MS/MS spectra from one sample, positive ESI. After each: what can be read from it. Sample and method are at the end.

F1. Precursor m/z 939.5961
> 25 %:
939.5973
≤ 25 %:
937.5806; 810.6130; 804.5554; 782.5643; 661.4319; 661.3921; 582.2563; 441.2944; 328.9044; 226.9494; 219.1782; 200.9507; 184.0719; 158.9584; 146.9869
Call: Ion formula probably C49H89NaO13P+. This scan alone may not settle the call. RT 8.6 min.

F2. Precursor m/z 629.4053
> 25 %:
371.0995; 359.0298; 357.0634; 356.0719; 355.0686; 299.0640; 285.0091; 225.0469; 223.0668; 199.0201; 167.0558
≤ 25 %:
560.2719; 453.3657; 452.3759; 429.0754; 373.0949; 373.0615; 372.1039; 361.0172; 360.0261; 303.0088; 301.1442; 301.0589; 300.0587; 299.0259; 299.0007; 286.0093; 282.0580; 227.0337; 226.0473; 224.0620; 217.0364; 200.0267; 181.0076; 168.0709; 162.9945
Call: Reads as siloxane background ion. Confidence 0.95. RT 8.1 min.

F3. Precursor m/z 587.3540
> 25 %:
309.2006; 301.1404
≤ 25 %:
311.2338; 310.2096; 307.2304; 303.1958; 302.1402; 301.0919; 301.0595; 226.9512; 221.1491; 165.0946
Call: Ion formula probably C34H51O8+. This scan alone may not settle the call. Much of the strong signal is not assigned to this ion. RT 6.7 min.

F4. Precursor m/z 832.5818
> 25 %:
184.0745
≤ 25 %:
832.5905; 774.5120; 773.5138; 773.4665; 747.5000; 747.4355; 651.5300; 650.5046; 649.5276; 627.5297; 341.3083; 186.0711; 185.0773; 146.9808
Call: Likely the lipid PC 40:7 (C48H82NO8P, [M+H]+). Confidence 0.71. RT 8.4 min.
Assigned peaks: 649.5276 C40H74O4P+ | 747.5000 C43H72O8P+ (C5H11N lost) | 773.5138 C45H74O8P+ (C3H9N lost) | 832.5905 C48H83NO8P+ precursor

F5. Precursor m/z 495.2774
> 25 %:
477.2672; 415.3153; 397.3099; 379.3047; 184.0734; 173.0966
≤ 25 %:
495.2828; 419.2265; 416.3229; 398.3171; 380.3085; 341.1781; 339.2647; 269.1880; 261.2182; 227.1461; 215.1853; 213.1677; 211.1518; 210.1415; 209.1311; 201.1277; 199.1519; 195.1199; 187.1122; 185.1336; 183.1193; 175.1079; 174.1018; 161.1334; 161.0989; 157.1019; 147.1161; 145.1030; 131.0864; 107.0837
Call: Neutral losses: H2O to 477.2672. By mass alone: 161.1334 C12H17+, 157.1019 C12H13+, 131.0864 C10H11+. RT 5.5 min.

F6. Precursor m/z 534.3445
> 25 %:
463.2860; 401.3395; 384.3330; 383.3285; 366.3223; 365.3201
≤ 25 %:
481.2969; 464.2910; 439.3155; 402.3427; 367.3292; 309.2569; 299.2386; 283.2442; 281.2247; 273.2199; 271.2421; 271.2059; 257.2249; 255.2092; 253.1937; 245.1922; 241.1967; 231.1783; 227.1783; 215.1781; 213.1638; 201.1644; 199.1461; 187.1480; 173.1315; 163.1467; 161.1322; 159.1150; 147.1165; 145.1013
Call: Ion formula probably C27H52NO7S+. RT 5.4 min.

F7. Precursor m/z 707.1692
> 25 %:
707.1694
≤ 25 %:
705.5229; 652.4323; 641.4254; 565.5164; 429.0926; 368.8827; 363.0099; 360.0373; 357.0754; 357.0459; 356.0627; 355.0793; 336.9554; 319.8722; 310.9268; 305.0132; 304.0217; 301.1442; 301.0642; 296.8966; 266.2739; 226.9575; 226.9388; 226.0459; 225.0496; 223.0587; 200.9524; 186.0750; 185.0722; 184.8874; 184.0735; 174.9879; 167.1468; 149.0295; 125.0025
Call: Reads as siloxane background ion. This scan alone may not settle the call. Confidence 0.93. RT 8.6 min.

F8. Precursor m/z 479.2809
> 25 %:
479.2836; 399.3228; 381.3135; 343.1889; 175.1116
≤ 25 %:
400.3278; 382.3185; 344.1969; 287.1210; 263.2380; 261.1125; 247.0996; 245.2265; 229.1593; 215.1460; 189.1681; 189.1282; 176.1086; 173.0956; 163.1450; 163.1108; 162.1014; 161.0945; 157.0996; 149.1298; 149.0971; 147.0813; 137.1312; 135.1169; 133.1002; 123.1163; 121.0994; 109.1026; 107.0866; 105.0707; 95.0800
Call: Ion formula probably C27H43O5S+. Confidence 0.69. RT 6.6 min.
Assigned peaks: 105.0707 C8H9+ | 107.0866 C8H11+ | 123.1163 C9H15+ | 133.1002 C10H13+ | 135.1169 C10H15+ | 137.1312 C10H17+ | 147.0813 C10H11O+ | 149.0971 C10H13O+ | 157.0996 C12H13+ | 161.0945 C11H13O+ | 163.1108 C11H15O+ | 173.0956 C12H13O+ | 175.1116 C12H15O+ | 189.1282 C13H17O+ | 189.1681 C11H25S+ | 215.1460 C12H23OS+ | 229.1593 C16H21O+ | 245.2265 C18H29+ | 247.0996 C11H19O4S+ | 261.1125 C15H17O4+ | 263.2380 C18H31O+ | 343.1889 C21H27O4+ | 381.3135 C27H41O+ (H2O4S lost) | 399.3228 C27H43O2+ (SO3 lost) | 479.2836 C27H43O5S+ precursor
Chance of each structure for C27H42O5S [M+H]+: CC(CCCC(C)C1CCC2C3C=CC4=CC(=O)CCC4(C)C3CCC12C)COS(=O)(=O)O (in silico) 11% | something else 89%

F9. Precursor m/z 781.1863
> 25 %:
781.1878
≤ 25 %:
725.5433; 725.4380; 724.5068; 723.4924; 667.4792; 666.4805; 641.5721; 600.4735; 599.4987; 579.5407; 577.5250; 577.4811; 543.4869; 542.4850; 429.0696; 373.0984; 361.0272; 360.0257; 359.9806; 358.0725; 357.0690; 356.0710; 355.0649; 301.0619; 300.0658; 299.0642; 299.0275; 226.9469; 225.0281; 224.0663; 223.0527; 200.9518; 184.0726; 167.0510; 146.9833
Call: Reads as siloxane background ion. This scan alone may not settle the call. Confidence 0.93. RT 8.9 min.

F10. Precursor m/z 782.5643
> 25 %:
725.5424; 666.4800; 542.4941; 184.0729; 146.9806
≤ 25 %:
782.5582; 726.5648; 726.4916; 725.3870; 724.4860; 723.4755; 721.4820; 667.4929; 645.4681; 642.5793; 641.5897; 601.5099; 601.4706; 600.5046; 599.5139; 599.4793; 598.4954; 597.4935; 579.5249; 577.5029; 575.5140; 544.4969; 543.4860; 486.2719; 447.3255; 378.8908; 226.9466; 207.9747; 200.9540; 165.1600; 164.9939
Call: A weak lead: PC 36:4, C44H80NO8P, [M+H]+. Confidence 0.59. RT 8.9 min.
Assigned peaks: 164.9939 C4H6O5P+ | 184.0729 C5H15NO4P+ | 542.4941 C36H64NO2+ | 641.5897 C43H77O3+ | 642.5793 C42H76NO3+ | 666.4800 C38H69NO6P+ | 724.4860 C40H71NO8P+ (C4H10 lost) | 725.5424 C42H78O7P+ (C2H3NO lost)

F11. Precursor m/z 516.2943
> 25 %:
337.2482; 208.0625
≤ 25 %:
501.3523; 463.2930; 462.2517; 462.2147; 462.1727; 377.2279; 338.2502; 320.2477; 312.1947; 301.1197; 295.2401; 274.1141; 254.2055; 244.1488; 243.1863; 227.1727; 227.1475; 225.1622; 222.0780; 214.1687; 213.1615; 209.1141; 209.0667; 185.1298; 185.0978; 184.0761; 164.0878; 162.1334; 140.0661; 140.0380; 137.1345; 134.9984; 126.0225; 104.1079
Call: Ion formula probably C26H46NO7S+. Class: Steroids and steroid derivatives. Confidence 0.52. RT 6.8 min.
Assigned peaks: 104.1079 C5H14NO+ | 126.0225 C2H8NO3S+ | 140.0380 C3H10NO3S+ | 184.0761 C12H10NO+ | 185.0978 C10H17OS+ | 208.0625 C7H14NO4S+ | 222.0780 C8H16NO4S+ | 225.1622 C17H21+ | 227.1475 C13H23OS+ | 462.2517 C22H40NO7S+ (C4H6 lost)

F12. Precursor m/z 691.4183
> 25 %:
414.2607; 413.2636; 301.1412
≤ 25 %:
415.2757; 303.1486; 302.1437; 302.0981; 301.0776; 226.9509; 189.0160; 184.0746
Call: Likely formula C40H60O8 ([M+Na]+, ion C40H60NaO8+). Confidence 0.79. RT 8.2 min.
Assigned peaks: 189.0160 C8H6NaO4+ | 413.2636 C24H38NaO4+

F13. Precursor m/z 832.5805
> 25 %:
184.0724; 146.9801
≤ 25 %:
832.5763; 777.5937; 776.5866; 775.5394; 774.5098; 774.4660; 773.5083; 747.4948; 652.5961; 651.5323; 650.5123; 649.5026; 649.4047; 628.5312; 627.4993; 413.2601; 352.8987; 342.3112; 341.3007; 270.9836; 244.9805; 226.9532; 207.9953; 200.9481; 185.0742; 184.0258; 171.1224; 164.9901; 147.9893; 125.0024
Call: Likely formula C48H82NO8P ([M+H]+, ion C48H83NO8P+). Confidence 0.84. RT 8.4 min.
Assigned peaks: 184.0724 C5H15NO4P+ | 628.5312 C40H70NO4+ | 747.4948 C43H72O8P+ (C5H11N lost) | 773.5083 C45H74O8P+ (C3H9N lost) | 774.5098 C44H73NO8P+ (C4H10 lost) | 832.5763 C48H83NO8P+ precursor

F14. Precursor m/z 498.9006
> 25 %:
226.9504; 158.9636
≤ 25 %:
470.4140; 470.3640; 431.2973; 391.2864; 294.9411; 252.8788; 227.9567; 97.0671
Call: Reads as inorganic or metal-containing ion. Confidence 0.80. RT 9.1 min.

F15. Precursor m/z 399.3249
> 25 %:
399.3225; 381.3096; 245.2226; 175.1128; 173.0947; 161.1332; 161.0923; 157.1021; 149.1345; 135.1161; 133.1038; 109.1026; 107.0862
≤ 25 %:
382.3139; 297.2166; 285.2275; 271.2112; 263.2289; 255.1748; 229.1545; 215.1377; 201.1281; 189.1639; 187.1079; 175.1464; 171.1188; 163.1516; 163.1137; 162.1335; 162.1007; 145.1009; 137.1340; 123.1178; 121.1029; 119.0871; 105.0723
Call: Composition C27H43O2+; not identified further. Much of the strong signal is not assigned to this ion. RT 7.4 min.

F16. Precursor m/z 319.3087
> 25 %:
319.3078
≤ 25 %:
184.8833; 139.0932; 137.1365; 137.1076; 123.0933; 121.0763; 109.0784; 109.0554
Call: Ion formula probably C21H39N2+. RT 8.8 min.

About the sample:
Source given for the study: animalia
MS platform: maXis
Preparation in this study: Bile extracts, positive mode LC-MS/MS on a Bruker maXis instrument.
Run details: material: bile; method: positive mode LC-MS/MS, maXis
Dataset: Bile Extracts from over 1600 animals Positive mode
Tags: Bile Acids, Animals, Bile Salts
MassIVE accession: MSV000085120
